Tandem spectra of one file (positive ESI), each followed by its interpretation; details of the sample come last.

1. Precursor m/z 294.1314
102.0533 ... 10% = C4H8NO2+, 112.0233 ... 10% = CH6NO5+, 120.0813 ... 100% = C8H10N+, 121.0817 ... 10%, 122.0072 ... 26% = C2H4NO5+, 122.0241 ... 13% = C6H4NO2+, 129.1042 ... 11%, 131.0525 ... 11%, 136.0745 ... 18% = C8H10NO+, 149.0592 ... 14% = C9H9O2+, 164.0914 ... 45% = C6H14NO4+, 165.0554 ... 15% = C9H9O3+, 166.0849 ... 51% = C9H12NO2+, 186.0897 ... 10% = C12H12NO+, 195.0058 ... 11%, 204.0919 ... 11%, 231.1131 ... 18%, 294.1331 ... 12% = C15H20NO5+ precursor
ID: Ion formula probably C15H20NO5+. Likely class: Carboxylic acids and derivatives. Confidence 0.68. Retention 1.2 min.
Structure candidates for C15H19NO5 [M+H]+, most likely first: 12% 6-[(1-carboxy-2-phenylethyl)amino]-6-oxohexanoic acid, O=C(O)CCCCC(=O)NC(Cc1ccccc1)C(=O)O (in silico); 5% 2-[(4-ethoxy-4-oxobutanoyl)amino]-3-phenylpropanoic acid, CCOC(=O)CCC(=O)NC(Cc1ccccc1)C(=O)O; 83% other

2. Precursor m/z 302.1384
107.0595 ... 11%, 108.0678 ... 23%, 132.1013 ... 15% = C6H14NO2+, 185.0812 ... 54% = C9H13O4+, 186.0895 ... 90% = C12H12NO+, 203.1394 ... 13%, 204.0310 ... 18%, 221.0582 ... 48% = C15H9O2+ (C2H11NO2 lost), 223.0549 ... 20%, 227.0935 ... 70%, 228.0956 ... 16%, 242.1170 ... 29% = C15H16NO2+ (C2H4O2 lost), 268.1324 ... 26%, 284.1277 ... 100% = C17H18NO3+ (H2O lost), 285.1301 ... 15%, 286.1426 ... 70%, 287.1443 ... 13%, 302.1383 ... 18% = C17H20NO4+ precursor
ID: [M+H]+ of C17H19NO4; probably Oxymorphone, CN1CCC23c4c5ccc(O)c4OC2C(=O)CCC3(O)C1C5 or a near isomer. Confidence 0.77. Retention 0.6 min.
Structure candidates for C17H19NO4 [M+H]+, most likely first: 22% Oxymorphone, CN1CCC23c4c5ccc(O)c4OC2C(=O)CCC3(O)C1C5; 12% Noroxycodone, COc1ccc2c3c1OC1C(=O)CCC4(O)C(C2)NCCC314; 6% CN1CC2Cc3ccc(O)c4c3C3(C1)C(O4)C(=O)CCC23O; 4% CC1CC(=O)C2Oc3c(O)ccc4c3C23CCNC(C4)C13O; 3% CN1CCC23c4c5ccc(O)c4CC1C2(O)CCC(=O)C3O5; 53% other

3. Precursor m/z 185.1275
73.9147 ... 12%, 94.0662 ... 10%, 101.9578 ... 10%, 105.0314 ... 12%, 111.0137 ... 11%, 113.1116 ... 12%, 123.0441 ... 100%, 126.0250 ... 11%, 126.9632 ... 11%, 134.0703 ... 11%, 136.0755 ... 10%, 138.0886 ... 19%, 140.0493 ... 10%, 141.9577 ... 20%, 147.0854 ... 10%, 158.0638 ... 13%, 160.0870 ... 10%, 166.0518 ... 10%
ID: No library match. No formula scored well. By mass alone: 94.0662 C6H8N+. Retention 2.2 min.

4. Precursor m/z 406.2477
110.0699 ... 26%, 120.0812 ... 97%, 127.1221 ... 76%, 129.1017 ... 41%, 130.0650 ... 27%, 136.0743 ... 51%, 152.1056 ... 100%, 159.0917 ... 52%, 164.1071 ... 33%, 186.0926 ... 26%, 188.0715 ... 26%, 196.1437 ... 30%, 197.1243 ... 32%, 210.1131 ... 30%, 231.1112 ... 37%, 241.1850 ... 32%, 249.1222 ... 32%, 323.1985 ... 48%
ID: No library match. Candidate ion formulas, none certain: C25H32N3O2+ 0.45. By mass alone: 127.1221 C7H15N2+. Retention 3.9 min.

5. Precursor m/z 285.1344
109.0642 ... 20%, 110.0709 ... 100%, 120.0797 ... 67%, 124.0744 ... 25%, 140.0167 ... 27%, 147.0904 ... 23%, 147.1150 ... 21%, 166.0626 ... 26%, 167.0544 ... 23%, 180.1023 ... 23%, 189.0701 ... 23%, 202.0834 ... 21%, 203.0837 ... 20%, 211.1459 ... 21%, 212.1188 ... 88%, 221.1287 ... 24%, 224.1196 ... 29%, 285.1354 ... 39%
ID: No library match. Candidate ion formulas, none certain: C15H17N4O2+ 0.25. Retention 1.0 min.

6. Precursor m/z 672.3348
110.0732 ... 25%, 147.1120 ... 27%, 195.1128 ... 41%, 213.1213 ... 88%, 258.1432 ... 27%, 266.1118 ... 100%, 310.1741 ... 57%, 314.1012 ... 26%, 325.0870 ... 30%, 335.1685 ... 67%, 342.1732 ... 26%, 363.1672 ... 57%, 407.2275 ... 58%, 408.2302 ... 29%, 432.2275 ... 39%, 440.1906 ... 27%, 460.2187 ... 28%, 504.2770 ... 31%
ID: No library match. No formula scored well. Retention 3.1 min.

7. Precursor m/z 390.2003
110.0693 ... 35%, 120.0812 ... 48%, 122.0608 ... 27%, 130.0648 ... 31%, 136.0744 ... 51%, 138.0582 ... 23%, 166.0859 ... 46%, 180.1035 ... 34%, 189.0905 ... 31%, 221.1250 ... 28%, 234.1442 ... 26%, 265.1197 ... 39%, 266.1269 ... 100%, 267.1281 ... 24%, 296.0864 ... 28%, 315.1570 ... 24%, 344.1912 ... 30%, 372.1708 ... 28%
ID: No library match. No formula scored well. Neutral losses: CH2O2 to 344.1912. Retention 3.9 min.

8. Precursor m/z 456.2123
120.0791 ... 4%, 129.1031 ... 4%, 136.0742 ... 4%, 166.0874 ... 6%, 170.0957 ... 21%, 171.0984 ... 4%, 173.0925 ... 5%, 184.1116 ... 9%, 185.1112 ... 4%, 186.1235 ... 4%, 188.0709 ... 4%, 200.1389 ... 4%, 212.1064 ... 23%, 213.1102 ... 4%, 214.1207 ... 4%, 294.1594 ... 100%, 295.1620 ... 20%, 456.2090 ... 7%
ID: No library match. Candidate ion formulas, none certain: C24H30N3O6+ 0.25. Neutral losses: C6H10O5 to 294.1594. Retention 3.8 min.

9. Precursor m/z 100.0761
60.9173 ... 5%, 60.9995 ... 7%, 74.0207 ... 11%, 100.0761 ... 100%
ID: Ion formula probably C5H10NO+. Retention 0.5 min.

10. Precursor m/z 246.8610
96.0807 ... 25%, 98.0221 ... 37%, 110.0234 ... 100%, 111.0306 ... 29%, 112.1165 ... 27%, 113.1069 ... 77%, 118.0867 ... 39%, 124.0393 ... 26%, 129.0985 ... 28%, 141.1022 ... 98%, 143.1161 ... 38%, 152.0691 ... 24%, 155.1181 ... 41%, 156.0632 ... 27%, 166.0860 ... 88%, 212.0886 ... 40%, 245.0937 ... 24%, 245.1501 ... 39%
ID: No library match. No formula scored well. Retention 0.5 min.

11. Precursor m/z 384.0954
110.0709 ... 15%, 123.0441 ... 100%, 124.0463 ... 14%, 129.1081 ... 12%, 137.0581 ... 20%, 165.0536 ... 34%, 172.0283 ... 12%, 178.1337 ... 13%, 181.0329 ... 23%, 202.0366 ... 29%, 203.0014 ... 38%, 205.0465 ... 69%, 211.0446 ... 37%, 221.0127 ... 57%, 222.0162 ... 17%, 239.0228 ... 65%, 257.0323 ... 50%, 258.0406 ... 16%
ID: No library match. Candidate ion formulas, none certain: C13H22NO10S+ 0.24; C16H19ClN3O6+ 0.09. Retention 2.0 min.

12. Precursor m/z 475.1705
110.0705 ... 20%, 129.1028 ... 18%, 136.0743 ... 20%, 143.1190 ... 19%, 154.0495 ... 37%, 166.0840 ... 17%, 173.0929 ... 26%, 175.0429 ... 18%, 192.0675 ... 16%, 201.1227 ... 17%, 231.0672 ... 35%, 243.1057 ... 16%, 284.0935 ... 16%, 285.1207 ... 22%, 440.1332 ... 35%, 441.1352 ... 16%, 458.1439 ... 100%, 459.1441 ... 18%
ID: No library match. Candidate ion formulas, none certain: C23H27N2O9+ 0.61; C21H28N2NaO9+ 0.09. Assuming C23H27N2O9+: fragments: 458.1439 C23H24NO9+, 440.1332 C23H22NO8+, 285.1207 C16H17N2O3+, 243.1057 C8H19O8+, 201.1227 C9H17N2O3+, 173.0929 C7H13N2O3+, 166.0840 C9H12NO2+, 154.0495 C7H8NO3+, 143.1190 C7H15N2O+, 136.0743 C8H10NO+, 129.1028 C6H13N2O+. Neutral losses: NH3 to 458.1439, H2O + NH3 to 440.1332. Retention 3.7 min.

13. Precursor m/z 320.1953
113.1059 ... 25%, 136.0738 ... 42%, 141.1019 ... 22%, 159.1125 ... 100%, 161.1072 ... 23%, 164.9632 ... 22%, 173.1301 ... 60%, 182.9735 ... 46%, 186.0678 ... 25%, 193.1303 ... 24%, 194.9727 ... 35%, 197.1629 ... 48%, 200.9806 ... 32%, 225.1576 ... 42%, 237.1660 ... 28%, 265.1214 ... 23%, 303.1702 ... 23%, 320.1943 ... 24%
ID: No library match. Candidate ion formulas, none certain: C17H26N3O3+ 0.77. Top candidate: [M+H]+ of C17H25N3O3. Assuming C17H26N3O3+: main product ions: 303.1702 C17H23N2O3+, 225.1576 C12H21N2O2+, 197.1629 C11H21N2O+, 173.1301 C13H17+, 161.1072 C10H13N2+, 159.1125 C7H15N2O2+, 141.1019 C7H13N2O+, 136.0738 C8H10NO+, 113.1059 C6H13N2+. Neutral losses: NH3 to 303.1702. Retention 2.2 min.

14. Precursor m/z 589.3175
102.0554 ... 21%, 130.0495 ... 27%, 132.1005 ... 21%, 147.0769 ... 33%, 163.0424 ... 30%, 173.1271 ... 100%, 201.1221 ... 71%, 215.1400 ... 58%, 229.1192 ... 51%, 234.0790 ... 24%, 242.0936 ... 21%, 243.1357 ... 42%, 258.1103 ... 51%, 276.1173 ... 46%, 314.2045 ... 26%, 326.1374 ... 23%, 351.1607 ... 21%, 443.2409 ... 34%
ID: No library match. No formula scored well. By mass alone: 102.0554 C4H8NO2+. Retention 3.2 min.

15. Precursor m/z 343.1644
120.0805 ... 33% = C8H10N+, 131.0459 ... 19% = C4H7N2O3+, 136.0729 ... 18%, 146.0586 ... 76% = C9H8NO+, 155.1551 ... 20%, 181.0562 ... 19%, 184.1320 ... 19% = C10H18NO2+, 185.1644 ... 75%, 187.1434 ... 21%, 199.1832 ... 39%, 228.1015 ... 17% = C14H14NO2+, 229.1514 ... 20%, 233.0601 ... 21% = C16H9O2+, 237.0910 ... 22% = C16H13O2+, 265.0857 ... 100% = C17H13O3+ (C2H10N2O lost), 297.1112 ... 20% = C18H17O4+ (CH6N2 lost), 341.1517 ... 17%, 343.1627 ... 60% = C19H23N2O4+ precursor
ID: Likely formula C19H22N2O4 ([M+H]+, ion C19H23N2O4+). This scan alone may not settle the call. Confidence 0.78. Retention 3.5 min.

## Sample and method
Listed for the study as a whole: Homo sapiens, Rattus norvegicus
Mass spectrometer: maXis
Preparation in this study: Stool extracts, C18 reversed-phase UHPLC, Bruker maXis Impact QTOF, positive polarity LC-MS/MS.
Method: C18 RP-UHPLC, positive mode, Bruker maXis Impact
Material: stool
Dataset: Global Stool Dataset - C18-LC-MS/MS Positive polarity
